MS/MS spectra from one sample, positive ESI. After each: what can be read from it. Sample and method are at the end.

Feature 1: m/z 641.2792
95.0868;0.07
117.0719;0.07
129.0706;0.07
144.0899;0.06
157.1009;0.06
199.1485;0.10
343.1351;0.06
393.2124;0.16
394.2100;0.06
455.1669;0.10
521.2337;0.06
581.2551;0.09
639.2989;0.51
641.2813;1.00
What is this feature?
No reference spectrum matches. No formula scored well. By mass alone: 129.0706 C10H9+, 95.0868 C7H11+. Eluted at 203 s.

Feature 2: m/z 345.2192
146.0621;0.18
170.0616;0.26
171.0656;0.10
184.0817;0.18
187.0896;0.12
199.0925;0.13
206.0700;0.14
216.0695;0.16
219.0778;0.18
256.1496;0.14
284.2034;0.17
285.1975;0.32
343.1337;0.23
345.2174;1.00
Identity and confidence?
Tentative composition C20H29N2O3+. A better scan would help confirm this. Eluted at 203 s.

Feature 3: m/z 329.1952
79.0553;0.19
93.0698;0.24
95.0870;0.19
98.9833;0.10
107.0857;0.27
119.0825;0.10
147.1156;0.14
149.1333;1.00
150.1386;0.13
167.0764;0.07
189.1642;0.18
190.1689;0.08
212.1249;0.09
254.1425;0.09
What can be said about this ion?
Tentative composition C17H29O6+. Eluted at 203 s.
Fragment ions: 79.0553 C6H7+ | 93.0698 C7H9+ | 95.0870 C7H11+ | 107.0857 C8H11+ | 149.1333 C11H17+ | 189.1642 C14H21+

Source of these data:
Sample origin: Homo sapiens
Mass spectrometer: maXis
Preparation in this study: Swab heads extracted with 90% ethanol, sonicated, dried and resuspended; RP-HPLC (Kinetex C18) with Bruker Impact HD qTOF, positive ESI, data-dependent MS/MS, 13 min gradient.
Method: RP C18 LC-MS/MS positive, maXis qTOF
Material: feces (swab extract)
Extract: 90% ethanol
Dataset: AMG 500 antibiotics 09222016
